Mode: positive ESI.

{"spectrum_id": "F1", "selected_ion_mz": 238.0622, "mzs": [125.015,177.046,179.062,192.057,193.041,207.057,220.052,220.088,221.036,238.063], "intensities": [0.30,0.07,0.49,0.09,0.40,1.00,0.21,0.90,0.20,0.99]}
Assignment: The ion is C12H13ClNO2+. RT 6.0 min.

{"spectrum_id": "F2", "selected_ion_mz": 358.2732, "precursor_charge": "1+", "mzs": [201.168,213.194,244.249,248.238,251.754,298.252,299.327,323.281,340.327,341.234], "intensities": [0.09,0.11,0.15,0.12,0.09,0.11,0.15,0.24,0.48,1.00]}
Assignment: Best ion formula, uncertain: C23H36NO2+. RT 6.1 min.

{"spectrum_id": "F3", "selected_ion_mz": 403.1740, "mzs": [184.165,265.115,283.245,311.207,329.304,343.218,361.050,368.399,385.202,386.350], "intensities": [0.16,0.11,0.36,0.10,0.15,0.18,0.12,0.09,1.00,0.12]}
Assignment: Best ion formula, uncertain: C22H27O7+. Much of the strong signal is not assigned to this ion. RT 7.0 min.

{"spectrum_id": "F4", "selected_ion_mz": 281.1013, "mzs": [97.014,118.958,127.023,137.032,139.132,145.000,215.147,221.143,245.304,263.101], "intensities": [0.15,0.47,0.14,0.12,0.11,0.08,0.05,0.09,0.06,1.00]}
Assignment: The ion is C14H17O6+. A better scan would help confirm this. Much of the strong signal is not assigned to this ion. RT 7.2 min.

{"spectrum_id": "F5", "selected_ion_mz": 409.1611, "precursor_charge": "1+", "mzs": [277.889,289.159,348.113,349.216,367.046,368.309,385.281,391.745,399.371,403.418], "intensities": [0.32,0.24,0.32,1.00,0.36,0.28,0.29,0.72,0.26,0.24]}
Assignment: Best ion formula, uncertain: C22H26NaO6+. RT 7.2 min.

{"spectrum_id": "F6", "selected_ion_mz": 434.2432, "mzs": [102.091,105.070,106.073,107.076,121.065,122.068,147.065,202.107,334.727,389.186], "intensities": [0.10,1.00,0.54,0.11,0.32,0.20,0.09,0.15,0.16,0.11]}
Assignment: Mass differences fit C2H7N to 389.186. By mass alone: 105.070 C8H9+. No formula scored well. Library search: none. RT 7.3 min.

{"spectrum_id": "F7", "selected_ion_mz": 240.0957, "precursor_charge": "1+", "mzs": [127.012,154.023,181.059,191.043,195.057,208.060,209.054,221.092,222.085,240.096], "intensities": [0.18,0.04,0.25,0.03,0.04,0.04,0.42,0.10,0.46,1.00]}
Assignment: Best ion formula, uncertain: C13H17ClNO+. What was isolated is the M+2 isotope of that ion. RT 7.4 min.

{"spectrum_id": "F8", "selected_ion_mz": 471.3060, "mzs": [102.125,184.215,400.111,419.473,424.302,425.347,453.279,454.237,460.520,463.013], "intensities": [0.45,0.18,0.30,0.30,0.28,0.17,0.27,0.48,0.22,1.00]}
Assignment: Best ion formula, uncertain: C24H43N2O7+. A better scan would help confirm this. Much of the strong signal is not assigned to this ion. RT 8.1 min.

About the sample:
Organism or sample type: Papio anubis
MS platform: LTQ Orbitrap Velos (Thermo Scientific)
Material: fetal cardiac tissue
Dataset: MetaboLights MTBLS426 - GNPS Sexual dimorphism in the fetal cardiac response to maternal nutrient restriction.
Keywords: Papio anubis
